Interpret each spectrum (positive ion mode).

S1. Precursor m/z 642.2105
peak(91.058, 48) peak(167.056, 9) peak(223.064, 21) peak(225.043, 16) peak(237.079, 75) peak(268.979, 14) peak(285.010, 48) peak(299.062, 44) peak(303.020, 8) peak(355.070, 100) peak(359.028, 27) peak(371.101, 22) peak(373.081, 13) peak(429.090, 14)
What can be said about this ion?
Likely siloxane background ion. (p = 0.95). It comes off at 12.3 min.

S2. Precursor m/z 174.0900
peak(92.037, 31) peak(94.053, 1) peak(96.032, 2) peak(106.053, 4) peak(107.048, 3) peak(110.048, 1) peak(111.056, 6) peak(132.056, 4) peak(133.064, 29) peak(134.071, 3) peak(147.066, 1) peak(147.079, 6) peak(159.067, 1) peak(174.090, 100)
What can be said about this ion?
Precursor loses HCN to 147.079. Small ions: 134.071 C7H8N3+. It comes off at 11.6 min.

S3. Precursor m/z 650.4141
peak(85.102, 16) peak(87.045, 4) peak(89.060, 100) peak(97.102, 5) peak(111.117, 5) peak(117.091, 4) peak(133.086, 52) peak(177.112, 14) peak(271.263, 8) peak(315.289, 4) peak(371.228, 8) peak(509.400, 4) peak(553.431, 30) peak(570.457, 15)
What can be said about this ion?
Tentatively CCCCCCCCCCCCCOCCOCCOCCOCCOCCOCCOCCOCCOS(=O)(=O)O or a related isomer (C29H60O12S, [M+NH4]+). (p = 0.51). It comes off at 12.0 min.
Possible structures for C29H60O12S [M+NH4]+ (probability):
0.40 CCCCCCCCCCCCCOCCOCCOCCOCCOCCOCCOCCOCCOS(=O)(=O)O
0.60 not listed

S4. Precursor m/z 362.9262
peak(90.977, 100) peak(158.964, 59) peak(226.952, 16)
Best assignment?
Reads as salt cluster ion (C5H5O10Na6+). (p = 0.94). It comes off at 12.1 min.

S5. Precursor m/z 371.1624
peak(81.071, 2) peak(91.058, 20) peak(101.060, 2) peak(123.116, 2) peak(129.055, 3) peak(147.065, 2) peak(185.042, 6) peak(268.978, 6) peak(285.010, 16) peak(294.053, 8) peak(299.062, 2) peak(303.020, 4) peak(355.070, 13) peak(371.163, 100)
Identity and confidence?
Likely siloxane background ion. (p = 0.95). It comes off at 11.9 min.

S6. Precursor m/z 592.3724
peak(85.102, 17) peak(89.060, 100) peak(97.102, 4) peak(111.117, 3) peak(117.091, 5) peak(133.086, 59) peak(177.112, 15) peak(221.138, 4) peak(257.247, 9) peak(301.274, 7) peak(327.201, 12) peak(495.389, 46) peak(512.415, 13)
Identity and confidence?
Fragment formulas: 133.086 C6H13O3+, 89.060 C4H9O2+. Tentatively CCCCCCCCCCCCOCCOCCOCCOCCOCCOCCOCCOS(=O)(=O)O or a related isomer (C26H54O11S, [M+NH4]+). (p = 0.57). It comes off at 11.6 min.
Possible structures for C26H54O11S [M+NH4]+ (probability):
0.57 CCCCCCCCCCCCOCCOCCOCCOCCOCCOCCOCCOS(=O)(=O)O
0.43 not listed

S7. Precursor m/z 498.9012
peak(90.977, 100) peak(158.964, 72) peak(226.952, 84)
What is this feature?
Reads as salt cluster ion (C7H3O10F6Na6+). (p = 0.96). It comes off at 12.3 min.

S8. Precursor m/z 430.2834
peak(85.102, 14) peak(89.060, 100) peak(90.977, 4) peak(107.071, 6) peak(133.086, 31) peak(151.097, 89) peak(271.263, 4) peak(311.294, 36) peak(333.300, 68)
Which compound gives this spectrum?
Main product ions: 151.097 C6H15O4+, 133.086 C6H13O3+, 107.071 C4H11O3+, 89.060 C4H9O2+, 85.102 C6H13+. [M+NH4]+ of C19H40O7S; probably 2-[2-(2-tridecoxyethoxy)ethoxy]ethyl hydrogen sulfate, CCCCCCCCCCCCCOCCOCCOCCOS(=O)(=O)O or a near isomer. (p = 0.73). It comes off at 11.8 min.
Possible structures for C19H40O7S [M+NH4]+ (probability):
0.73 2-[2-(2-tridecoxyethoxy)ethoxy]ethyl hydrogen sulfate, CCCCCCCCCCCCCOCCOCCOCCOS(=O)(=O)O
0.27 not listed

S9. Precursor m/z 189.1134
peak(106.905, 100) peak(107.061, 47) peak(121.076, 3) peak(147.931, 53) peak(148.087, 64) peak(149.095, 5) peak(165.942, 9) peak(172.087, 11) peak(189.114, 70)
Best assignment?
Fragment formulas: 172.087 C10H10N3+, 148.087 C8H10N3+, 107.061 C6H7N2+. Ion formula C10H13N4+; adduct and structure open. It comes off at 12.3 min.

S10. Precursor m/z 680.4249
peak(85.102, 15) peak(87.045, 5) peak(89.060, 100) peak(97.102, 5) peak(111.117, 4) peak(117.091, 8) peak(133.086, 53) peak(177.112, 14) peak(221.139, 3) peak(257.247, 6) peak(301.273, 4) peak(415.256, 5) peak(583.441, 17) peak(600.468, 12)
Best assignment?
Assigned ions: 133.086 C6H13O3+, 89.060 C4H9O2+. Tentatively CCCCCCCCCCCCOCCOCCOCCOCCOCCOCCOCCOCCOCCOS(=O)(=O)O or a related isomer (C30H62O13S, [M+NH4]+). Likely class: Organic sulfuric acids and derivatives. (p = 0.54). It comes off at 11.6 min.
Possible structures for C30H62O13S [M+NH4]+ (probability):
0.54 CCCCCCCCCCCCOCCOCCOCCOCCOCCOCCOCCOCCOCCOS(=O)(=O)O
0.46 not listed

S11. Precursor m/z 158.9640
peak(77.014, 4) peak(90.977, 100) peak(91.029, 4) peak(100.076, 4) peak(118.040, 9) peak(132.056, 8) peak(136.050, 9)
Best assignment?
Likely inorganic or metal-containing ion. A better scan would help confirm this. (p = 0.78). It comes off at 12.2 min.

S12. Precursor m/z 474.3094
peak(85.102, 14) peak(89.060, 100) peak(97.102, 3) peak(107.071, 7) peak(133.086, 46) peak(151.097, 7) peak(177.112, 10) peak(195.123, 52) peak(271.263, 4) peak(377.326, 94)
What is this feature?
Main product ions: 195.123 C8H19O5+, 89.060 C4H9O2+. Tentatively CCCCCCCCCCCCCOCCOCCOCCOCCOS(=O)(=O)O or a related isomer (C21H44O8S, [M+NH4]+). Likely class: Organic sulfuric acids and derivatives. (p = 0.63). It comes off at 11.9 min.
Possible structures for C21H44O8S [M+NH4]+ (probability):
0.63 CCCCCCCCCCCCCOCCOCCOCCOCCOS(=O)(=O)O
0.37 not listed

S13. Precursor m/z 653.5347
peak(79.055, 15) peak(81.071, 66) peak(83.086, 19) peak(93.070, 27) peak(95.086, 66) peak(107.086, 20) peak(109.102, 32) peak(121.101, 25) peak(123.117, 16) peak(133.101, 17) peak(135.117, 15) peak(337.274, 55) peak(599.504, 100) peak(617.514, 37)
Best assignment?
Fragments: 599.504 C39H67O4+, 121.101 C9H13+, 109.102 C8H13+, 95.086 C7H11+, 93.070 C7H9+, 81.071 C6H9+. Ion formula probably C39H73O7+. It comes off at 11.9 min.

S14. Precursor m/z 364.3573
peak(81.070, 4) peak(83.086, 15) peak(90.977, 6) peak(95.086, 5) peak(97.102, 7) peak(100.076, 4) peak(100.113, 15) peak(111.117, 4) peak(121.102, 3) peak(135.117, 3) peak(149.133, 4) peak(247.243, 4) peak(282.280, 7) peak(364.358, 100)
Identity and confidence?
Main product ions: 282.280 C18H36NO+, 100.113 C6H14N+, 97.102 C7H13+, 83.086 C6H11+. C24H46NO+; most likely C24H45NO as [M+H]+. No structure assigned. (p = 0.86). It comes off at 12.2 min.

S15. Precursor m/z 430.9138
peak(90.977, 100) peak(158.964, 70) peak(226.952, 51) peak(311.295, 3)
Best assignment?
Reads as salt cluster ion (C6H6O12Na7+). (p = 0.84). It comes off at 12.4 min.

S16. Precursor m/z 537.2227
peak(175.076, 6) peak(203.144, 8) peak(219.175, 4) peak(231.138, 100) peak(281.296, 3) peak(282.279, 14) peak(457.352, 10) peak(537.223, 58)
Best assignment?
Tentative formulas, best first: C21H37N4O10S+ (score 0.13, explains 82%). It comes off at 12.3 min.

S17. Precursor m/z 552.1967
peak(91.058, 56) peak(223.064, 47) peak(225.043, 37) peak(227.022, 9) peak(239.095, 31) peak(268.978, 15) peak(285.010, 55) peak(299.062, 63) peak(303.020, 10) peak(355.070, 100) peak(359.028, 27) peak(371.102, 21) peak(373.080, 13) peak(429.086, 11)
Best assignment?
Likely siloxane background ion. (p = 0.95). It comes off at 12.2 min.

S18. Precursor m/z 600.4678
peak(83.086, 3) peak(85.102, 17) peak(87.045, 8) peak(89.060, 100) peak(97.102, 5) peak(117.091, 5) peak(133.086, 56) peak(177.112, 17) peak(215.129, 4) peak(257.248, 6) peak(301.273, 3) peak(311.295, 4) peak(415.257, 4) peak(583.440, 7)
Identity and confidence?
Peaks explained: 133.086 C6H13O3+, 89.060 C4H9O2+. Tentatively CCCCCCCCCCOCC(C)OCC(C)OCCOCCOCCOCCOCCOCCOCCO or a related isomer (C30H62O10, [M+NH4]+). (p = 0.52). It comes off at 11.7 min.
Possible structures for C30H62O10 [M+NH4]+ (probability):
0.31 CCCCCCCCCCOCC(C)OCC(C)OCCOCCOCCOCCOCCOCCOCCO
0.03 Polidocanol, CCCCCCCCCCCCOCCOCCOCCOCCOCCOCCOCCOCCOCCO
0.66 not listed

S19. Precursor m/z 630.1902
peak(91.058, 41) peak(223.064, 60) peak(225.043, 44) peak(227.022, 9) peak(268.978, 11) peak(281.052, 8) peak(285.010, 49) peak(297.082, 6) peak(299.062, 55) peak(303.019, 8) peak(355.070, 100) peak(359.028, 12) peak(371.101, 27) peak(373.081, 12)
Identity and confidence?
Likely siloxane background ion. (p = 0.95). It comes off at 12.0 min.

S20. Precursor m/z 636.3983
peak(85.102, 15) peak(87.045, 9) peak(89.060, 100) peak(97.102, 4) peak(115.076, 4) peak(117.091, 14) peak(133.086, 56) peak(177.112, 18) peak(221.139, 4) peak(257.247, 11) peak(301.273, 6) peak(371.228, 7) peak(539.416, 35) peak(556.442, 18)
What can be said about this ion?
Peaks explained: 177.112 C8H17O4+, 133.086 C6H13O3+, 89.060 C4H9O2+. [M+NH4]+ of C28H58O12S; probably CCCCCCCCCCCCOCCOCCOCCOCCOCCOCCOCCOCCOS(=O)(=O)O or a near isomer. (p = 0.72). It comes off at 11.6 min.
Possible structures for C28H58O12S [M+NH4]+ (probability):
0.72 CCCCCCCCCCCCOCCOCCOCCOCCOCCOCCOCCOCCOS(=O)(=O)O
0.28 not listed

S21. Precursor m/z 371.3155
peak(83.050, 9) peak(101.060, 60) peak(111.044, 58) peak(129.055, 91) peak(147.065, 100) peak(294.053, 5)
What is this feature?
Fragments: 147.065 C6H11O4+, 129.055 C6H9O3+, 111.044 C6H7O2+, 101.060 C5H9O2+. Likely Di(2-ethylhexyl) adipate, CCCCC(CC)COC(=O)CCCCC(=O)OCC(CC)CCCC (C22H42O4, [M+H]+). (p = 0.71). It comes off at 11.8 min.
Possible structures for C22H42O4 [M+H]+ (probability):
0.71 Di(2-ethylhexyl) adipate, CCCCC(CC)COC(=O)CCCCC(=O)OCC(CC)CCCC
0.05 bis(2,2,4-trimethylpentyl) hexanedioate, CC(C)CC(C)(C)COC(=O)CCCCC(=O)OCC(C)(C)CC(C)C
0.04 Dioctyl adipate, CCCCCCCCOC(=O)CCCCC(=O)OCCCCCCCC
0.20 not listed

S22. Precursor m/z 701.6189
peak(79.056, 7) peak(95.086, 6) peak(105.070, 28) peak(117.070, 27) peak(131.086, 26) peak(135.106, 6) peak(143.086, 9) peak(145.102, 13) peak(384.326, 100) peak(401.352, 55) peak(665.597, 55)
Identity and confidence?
Fragments: 145.102 C11H13+, 131.086 C10H11+, 117.070 C9H9+, 105.070 C8H9+. Tentatively CCCCCCC(O)CCCCCCCCCCC(=O)NCc1cccc(CNC(=O)CCCCCCCCCCC(O)CCCCCC)c1 or a related isomer (C44H80N2O4, [M+H]+). (p = 0.52). It comes off at 12.1 min.
Possible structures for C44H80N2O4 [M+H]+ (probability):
0.52 CCCCCCC(O)CCCCCCCCCCC(=O)NCc1cccc(CNC(=O)CCCCCCCCCCC(O)CCCCCC)c1
0.48 not listed

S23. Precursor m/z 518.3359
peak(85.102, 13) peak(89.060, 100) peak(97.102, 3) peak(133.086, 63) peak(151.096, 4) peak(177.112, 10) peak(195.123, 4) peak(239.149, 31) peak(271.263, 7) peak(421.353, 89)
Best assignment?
Main product ions: 421.353 C23H49O6+, 89.060 C4H9O2+. [M+NH4]+ of C23H48O9S; probably CCCCCCCCCCCCCOCCOCCOCCOCCOCCOS(=O)(=O)O or a near isomer. (p = 0.70). It comes off at 11.9 min.
Possible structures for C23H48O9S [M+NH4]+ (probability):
0.70 CCCCCCCCCCCCCOCCOCCOCCOCCOCCOS(=O)(=O)O
0.30 not listed

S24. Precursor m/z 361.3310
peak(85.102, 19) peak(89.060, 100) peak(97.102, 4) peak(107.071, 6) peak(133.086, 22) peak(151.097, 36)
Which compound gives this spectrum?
Peaks explained: 151.097 C6H15O4+, 107.071 C4H11O3+, 85.102 C6H13+. [M+H]+ of C21H44O4; probably 2-[2-(2-pentadecoxyethoxy)ethoxy]ethanol, CCCCCCCCCCCCCCCOCCOCCOCCO or a near isomer. (p = 0.74). It comes off at 11.6 min.
Possible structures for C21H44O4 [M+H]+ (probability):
0.74 2-[2-(2-pentadecoxyethoxy)ethoxy]ethanol, CCCCCCCCCCCCCCCOCCOCCOCCO
0.26 not listed

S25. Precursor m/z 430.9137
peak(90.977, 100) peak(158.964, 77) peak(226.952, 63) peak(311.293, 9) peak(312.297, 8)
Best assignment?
Reads as salt cluster ion (C6H6O12Na7+). (p = 0.84). It comes off at 12.0 min.

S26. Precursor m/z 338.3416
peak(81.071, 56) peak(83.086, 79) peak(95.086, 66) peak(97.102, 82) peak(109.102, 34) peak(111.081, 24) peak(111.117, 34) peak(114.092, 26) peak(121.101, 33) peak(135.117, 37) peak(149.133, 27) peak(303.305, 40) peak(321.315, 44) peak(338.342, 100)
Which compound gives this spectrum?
Main product ions: 97.102 C7H13+, 83.086 C6H11+. C22H44NO+; most likely C22H43NO as [M+H]+. No structure assigned. Likely class: Fatty Acyls. (p = 0.98). It comes off at 12.4 min.

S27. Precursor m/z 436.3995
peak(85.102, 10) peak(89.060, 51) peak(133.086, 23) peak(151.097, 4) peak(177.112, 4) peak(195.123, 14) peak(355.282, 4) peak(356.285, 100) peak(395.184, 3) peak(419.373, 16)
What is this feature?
Peaks explained: 195.123 C8H19O5+, 85.102 C6H13+. C24H54NO5+; most likely C24H50O5 as [M+NH4]+. No structure assigned. It comes off at 11.9 min.

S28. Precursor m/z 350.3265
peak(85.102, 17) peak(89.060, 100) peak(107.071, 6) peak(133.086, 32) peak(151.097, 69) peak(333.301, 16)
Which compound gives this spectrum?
Fragment formulas: 333.301 C19H41O4+, 151.097 C6H15O4+, 85.102 C6H13+. Tentatively 2-[2-(2-tridecoxyethoxy)ethoxy]ethanol, CCCCCCCCCCCCCOCCOCCOCCO or a related isomer (C19H40O4, [M+NH4]+). (p = 0.56). It comes off at 11.8 min.
Possible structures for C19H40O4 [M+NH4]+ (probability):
0.56 2-[2-(2-tridecoxyethoxy)ethoxy]ethanol, CCCCCCCCCCCCCOCCOCCOCCO
0.07 2-[2-[2-(11-methyldodecoxy)ethoxy]ethoxy]ethanol, CC(C)CCCCCCCCCCOCCOCCOCCO
0.37 not listed

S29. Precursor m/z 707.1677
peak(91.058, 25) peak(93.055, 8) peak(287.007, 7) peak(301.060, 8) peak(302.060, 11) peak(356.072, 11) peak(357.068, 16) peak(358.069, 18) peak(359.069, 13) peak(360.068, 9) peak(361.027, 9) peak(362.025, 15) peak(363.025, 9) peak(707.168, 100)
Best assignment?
Small ions: 93.055 C3H9O3+. It comes off at 11.9 min.

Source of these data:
Source given for the study: environmental samples
Mass spectrometer: Q Exactive
Preparation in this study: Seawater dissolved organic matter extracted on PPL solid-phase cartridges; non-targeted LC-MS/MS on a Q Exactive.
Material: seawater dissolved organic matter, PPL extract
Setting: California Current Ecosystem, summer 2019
Extract: PPL solid-phase extraction
Title: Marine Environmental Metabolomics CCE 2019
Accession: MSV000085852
